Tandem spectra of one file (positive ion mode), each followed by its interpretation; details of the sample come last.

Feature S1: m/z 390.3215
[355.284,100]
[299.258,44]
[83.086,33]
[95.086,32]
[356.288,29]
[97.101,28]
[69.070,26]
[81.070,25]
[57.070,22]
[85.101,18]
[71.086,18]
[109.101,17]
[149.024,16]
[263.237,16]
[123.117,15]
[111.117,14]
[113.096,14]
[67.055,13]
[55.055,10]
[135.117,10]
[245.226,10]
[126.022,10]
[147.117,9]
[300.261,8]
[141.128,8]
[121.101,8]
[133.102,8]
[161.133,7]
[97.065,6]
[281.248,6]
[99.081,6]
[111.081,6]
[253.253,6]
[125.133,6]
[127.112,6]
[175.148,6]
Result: Likely the lipid MG 18:1;O (C21H40O5, [M+NH4]+). (p = 0.70). RT 318 s.
Annotated peaks: 55.055: C4H7+; 57.070: C4H9+; 67.055: C5H7+; 69.070: C5H9+; 71.086: C5H11+; 81.070: C6H9+; 83.086: C6H11+; 85.101: C6H13+; 95.086: C7H11+; 97.065: C6H9O+; 97.101: C7H13+; 99.081: C6H11O+; 109.101: C8H13+; 111.081: C7H11O+; 111.117: C8H15+; 113.096: C7H13O+; 121.101: C9H13+; 123.117: C9H15+; 125.133: C9H17+; 127.112: C8H15O+; 133.102: C10H13+; 135.117: C10H15+; 141.128: C9H17O+; 147.117: C11H15+; 161.133: C12H17+; 175.148: C13H19+; 245.226: C18H29+; 253.253: C17H33O+; 263.237: C18H31O+; 281.248: C18H33O2+; 299.258: C18H35O3+ (C3H9NO2 lost); 355.284: C21H39O4+ (H2O + NH3 lost)

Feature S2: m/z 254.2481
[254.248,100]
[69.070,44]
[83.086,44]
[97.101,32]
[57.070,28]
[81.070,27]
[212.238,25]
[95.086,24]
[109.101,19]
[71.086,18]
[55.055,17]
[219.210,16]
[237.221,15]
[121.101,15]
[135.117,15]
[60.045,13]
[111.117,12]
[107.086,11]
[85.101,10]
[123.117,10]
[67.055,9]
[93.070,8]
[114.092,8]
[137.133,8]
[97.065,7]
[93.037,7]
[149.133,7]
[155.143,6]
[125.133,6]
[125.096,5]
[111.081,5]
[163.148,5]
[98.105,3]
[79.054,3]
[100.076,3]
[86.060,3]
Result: Ion C16H32NO+, likely [M+H]+ of C16H31NO; structure open. Class: Fatty Acyls. (p = 0.74). RT 326 s.
Annotated peaks: 55.055: C4H7+; 57.070: C4H9+; 60.045: C2H6NO+; 67.055: C5H7+; 69.070: C5H9+; 71.086: C5H11+; 79.054: C6H7+; 81.070: C6H9+; 83.086: C6H11+; 85.101: C6H13+; 86.060: C4H8NO+; 93.070: C7H9+; 95.086: C7H11+; 97.065: C6H9O+; 97.101: C7H13+; 100.076: C5H10NO+; 107.086: C8H11+; 109.101: C8H13+; 111.081: C7H11O+; 111.117: C8H15+; 114.092: C6H12NO+; 121.101: C9H13+; 123.117: C9H15+; 125.096: C8H13O+; 125.133: C9H17+; 135.117: C10H15+; 137.133: C10H17+; 155.143: C10H19O+ (C6H13N lost); 212.238: C14H30N+ (C2H2O lost); 219.210: C16H27+ (H2O + NH3 lost); 237.221: C16H29O+ (NH3 lost); 254.248: C16H32NO+ precursor

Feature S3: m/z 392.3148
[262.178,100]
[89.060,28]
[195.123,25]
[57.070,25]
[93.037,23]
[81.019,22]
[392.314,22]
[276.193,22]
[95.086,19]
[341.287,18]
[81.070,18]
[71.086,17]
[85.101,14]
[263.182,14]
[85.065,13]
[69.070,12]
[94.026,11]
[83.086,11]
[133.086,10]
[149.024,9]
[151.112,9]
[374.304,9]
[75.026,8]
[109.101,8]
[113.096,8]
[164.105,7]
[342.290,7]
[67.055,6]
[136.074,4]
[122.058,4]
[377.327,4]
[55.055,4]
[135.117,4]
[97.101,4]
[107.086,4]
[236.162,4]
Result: Fragments with one fitting formula: 151.112 C10H15O+, 133.086 C6H13O3+, 113.096 C7H13O+, 109.101 C8H13+, 95.086 C7H11+, 89.060 C4H9O2+, 85.101 C6H13+, 85.065 C5H9O+, 83.086 C6H11+, 81.070 C6H9+, 71.086 C5H11+, 69.070 C5H9+, 67.055 C5H7+, 57.070 C4H9+. RT 332 s.

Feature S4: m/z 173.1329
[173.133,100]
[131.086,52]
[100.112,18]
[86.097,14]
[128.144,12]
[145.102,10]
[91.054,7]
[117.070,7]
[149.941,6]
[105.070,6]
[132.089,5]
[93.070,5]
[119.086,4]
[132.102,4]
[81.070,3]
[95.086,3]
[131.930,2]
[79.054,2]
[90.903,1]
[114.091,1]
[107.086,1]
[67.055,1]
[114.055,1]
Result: Losses from the precursor: C2H4 to 145.102, C3H6 to 131.086, C4H8 to 117.070, C5H8 to 105.070. Fragments with one fitting formula: 145.102 C11H13+, 131.086 C10H11+, 119.086 C9H11+, 117.070 C9H9+, 105.070 C8H9+, 95.086 C7H11+, 93.070 C7H9+, 91.054 C7H7+, 81.070 C6H9+. RT 345 s.

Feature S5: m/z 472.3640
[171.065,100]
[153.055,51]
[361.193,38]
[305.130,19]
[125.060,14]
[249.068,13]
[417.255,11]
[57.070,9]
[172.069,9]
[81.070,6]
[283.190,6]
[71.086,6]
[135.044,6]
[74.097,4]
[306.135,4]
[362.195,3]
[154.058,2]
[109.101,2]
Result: Ion C26H50NO6+, likely [M+NH4]+ of C26H46O6; structure open. (p = 0.89). RT 355 s.
Annotated peaks: 57.070: C4H9+; 71.086: C5H11+; 81.070: C6H9+; 125.060: C7H9O2+; 135.044: C8H7O2+; 153.055: C8H9O3+; 171.065: C8H11O4+; 283.190: C16H27O4+

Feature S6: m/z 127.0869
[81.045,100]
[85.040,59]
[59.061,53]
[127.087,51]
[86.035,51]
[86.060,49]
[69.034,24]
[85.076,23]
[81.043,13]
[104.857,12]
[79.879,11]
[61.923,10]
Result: Ion formula probably C6H11N2O+. (p = 0.86). RT 369 s.
Annotated peaks: 59.061: C2H7N2+ (C4H4O lost); 69.034: C4H5O+ (C2H6N2 lost); 81.045: C4H5N2+ (C2H6O lost); 85.040: C3H5N2O+ (C3H6 lost); 85.076: C4H9N2+ (C2H2O lost); 86.060: C4H8NO+ (C2H3N lost); 127.087: C6H11N2O+ precursor

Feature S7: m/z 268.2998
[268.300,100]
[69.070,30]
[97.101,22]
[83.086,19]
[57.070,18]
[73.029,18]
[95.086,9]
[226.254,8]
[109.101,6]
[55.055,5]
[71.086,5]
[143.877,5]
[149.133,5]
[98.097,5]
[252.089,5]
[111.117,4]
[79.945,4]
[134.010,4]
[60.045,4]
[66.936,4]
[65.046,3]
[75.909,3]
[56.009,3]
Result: Ion C18H38N+, likely [M+H]+ of C18H37N; structure open. A better scan would help confirm this. (p = 0.76). RT 374 s.
Chance of each structure for C18H37N [M+H]+: Oleylamine, CCCCCCCCC=CCCCCCCCCN: 18%; other: 82%
Annotated peaks: 55.055: C4H7+; 57.070: C4H9+; 69.070: C5H9+; 71.086: C5H11+; 83.086: C6H11+; 95.086: C7H11+; 97.101: C7H13+; 98.097: C6H12N+; 109.101: C8H13+; 111.117: C8H15+; 226.254: C15H32N+ (C3H6 lost); 268.300: C18H38N+ precursor

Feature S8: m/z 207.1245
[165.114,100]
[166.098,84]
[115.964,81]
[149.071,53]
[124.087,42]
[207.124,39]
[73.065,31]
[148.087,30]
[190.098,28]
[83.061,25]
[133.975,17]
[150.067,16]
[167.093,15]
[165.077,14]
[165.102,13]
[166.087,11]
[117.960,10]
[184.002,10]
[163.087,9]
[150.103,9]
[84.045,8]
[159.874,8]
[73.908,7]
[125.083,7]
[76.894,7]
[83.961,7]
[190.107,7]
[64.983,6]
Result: Ion formula probably C10H15N4O+. A better scan would help confirm this. (p = 0.87). RT 384 s.
Annotated peaks: 73.065: C4H9O+; 83.061: C4H7N2+; 84.045: C4H6NO+; 124.087: C6H10N3+ (C4H5NO lost); 125.083: C5H9N4+ (C5H6O lost); 148.087: C8H10N3+ (C2H5NO lost); 149.071: C8H9N2O+ (C2H6N2 lost); 150.067: C7H8N3O+ (C3H7N lost); 150.103: C8H12N3+ (C2H3NO lost); 163.087: C9H11N2O+ (CH4N2 lost); 165.077: C7H9N4O+ (C3H6 lost); 165.102: C9H13N2O+ (CH2N2 lost); 165.114: C8H13N4+ (C2H2O lost); 166.098: C8H12N3O+ (C2H3N lost); 167.093: C7H11N4O+ (C3H4 lost); 190.098: C10H12N3O+ (NH3 lost); 207.124: C10H15N4O+ precursor

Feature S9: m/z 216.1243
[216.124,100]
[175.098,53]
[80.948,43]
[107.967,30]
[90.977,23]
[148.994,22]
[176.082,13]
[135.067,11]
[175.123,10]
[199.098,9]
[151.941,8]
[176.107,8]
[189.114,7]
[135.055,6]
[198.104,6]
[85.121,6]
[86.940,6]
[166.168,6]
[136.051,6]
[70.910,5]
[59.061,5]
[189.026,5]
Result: Ion formula probably C11H14N5+. RT 411 s.

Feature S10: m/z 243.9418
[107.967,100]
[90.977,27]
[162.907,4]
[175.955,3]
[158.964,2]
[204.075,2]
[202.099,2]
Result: Likely inorganic or metal-containing ion. (p = 0.80). RT 453 s.

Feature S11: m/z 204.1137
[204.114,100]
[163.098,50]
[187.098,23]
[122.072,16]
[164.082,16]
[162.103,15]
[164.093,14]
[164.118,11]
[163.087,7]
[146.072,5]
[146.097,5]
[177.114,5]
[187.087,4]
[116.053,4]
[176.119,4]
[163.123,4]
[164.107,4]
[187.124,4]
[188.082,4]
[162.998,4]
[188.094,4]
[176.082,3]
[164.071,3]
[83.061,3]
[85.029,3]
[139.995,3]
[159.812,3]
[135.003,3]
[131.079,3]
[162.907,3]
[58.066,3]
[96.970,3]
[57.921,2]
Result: Ion formula probably C11H14N3O+. This spectrum alone may not be enough to confirm it. RT 458 s.

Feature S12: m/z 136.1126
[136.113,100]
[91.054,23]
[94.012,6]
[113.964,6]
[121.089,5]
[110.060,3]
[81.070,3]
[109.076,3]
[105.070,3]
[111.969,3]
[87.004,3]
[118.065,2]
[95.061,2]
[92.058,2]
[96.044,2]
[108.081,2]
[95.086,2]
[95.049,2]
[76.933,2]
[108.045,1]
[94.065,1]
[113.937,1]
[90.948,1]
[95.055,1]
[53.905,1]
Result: Ion formula probably C9H14N+. (p = 0.76). RT 484 s.
Annotated peaks: 81.070: C6H9+ (C3H5N lost); 91.054: C7H7+ (C2H7N lost); 94.065: C6H8N+ (C3H6 lost); 95.086: C7H11+ (C2H3N lost); 105.070: C8H9+ (CH5N lost); 108.081: C7H10N+ (C2H4 lost); 121.089: C8H11N+•; 136.113: C9H14N+ precursor

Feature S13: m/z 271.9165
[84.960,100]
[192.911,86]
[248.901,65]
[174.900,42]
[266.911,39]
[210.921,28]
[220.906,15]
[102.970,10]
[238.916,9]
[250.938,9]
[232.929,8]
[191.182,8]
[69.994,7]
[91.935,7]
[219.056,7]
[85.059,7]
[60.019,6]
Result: Likely inorganic or metal-containing ion. (p = 0.80). RT 515 s.

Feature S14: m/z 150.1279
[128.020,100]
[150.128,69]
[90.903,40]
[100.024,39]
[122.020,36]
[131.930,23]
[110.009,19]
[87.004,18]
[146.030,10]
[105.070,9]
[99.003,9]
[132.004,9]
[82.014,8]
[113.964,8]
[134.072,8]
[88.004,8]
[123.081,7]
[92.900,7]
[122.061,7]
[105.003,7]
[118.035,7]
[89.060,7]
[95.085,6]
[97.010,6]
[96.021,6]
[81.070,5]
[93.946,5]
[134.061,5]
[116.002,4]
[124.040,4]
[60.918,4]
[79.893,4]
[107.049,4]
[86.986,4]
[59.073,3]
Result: Ion formula probably C10H16N+. This spectrum alone may not be enough to confirm it. Much of the strong signal is not assigned to this ion. RT 519 s.

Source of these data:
Organism or sample type: Mus musculus
Mass spectrometer: Q Exactive
Time: 10 weeks
Material: blood plasma
Dataset: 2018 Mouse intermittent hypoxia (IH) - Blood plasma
